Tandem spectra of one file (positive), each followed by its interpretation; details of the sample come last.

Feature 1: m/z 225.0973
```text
mz:123.0440 int:100.0 <C7H7O2+>
mz:69.0336 int:49.5 <C4H5O+>
mz:148.0755 int:44.8
mz:206.0668 int:44.7
mz:165.0907 int:44.0
mz:165.0545 int:43.3
mz:93.0699 int:38.9 <C7H9+>
mz:184.0966 int:38.4
mz:85.0284 int:38.2 <C4H5O2+>
mz:83.0490 int:33.2 <C5H7O+>
mz:129.0544 int:33.2 <C6H9O3+ (loss of C2H8O4)>
mz:119.0855 int:30.4
mz:147.0805 int:29.5
mz:101.0598 int:28.4 <C5H9O2+>
```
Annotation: C8H17O7+; most likely C8H16O7 as [M+H]+. No structure assigned. A better scan would help confirm this. Confidence 0.80. It comes off at 0.4 min.

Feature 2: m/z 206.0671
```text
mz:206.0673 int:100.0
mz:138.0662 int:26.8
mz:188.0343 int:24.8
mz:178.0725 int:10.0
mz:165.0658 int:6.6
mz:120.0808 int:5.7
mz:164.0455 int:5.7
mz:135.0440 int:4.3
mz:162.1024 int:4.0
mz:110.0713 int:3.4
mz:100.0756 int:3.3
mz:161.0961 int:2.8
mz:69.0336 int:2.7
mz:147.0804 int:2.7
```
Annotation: Losses from the precursor: CO to 178.0725. Small ions: 138.0662 C6H8N3O+, 110.0713 C5H8N3+, 100.0756 C5H10NO+, 69.0336 C4H5O+. It comes off at 0.6 min.

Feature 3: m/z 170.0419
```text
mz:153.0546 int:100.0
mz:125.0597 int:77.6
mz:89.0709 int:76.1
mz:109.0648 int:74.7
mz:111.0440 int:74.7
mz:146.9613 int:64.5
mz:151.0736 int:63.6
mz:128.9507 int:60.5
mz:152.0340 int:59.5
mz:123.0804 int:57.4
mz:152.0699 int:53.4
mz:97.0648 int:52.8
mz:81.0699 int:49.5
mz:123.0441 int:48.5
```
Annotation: No confident match or formula. It comes off at 1.3 min.

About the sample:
Organism: Alternaria
Instrument: Q Exactive
Study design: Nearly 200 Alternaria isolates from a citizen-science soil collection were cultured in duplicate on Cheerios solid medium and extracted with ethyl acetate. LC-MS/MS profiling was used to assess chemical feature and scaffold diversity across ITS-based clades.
Extract: ethyl acetate
Time: 3 weeks
Method: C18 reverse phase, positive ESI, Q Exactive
Material: fungal culture extract
Study: Chemical and Genetic Fungal Diversity
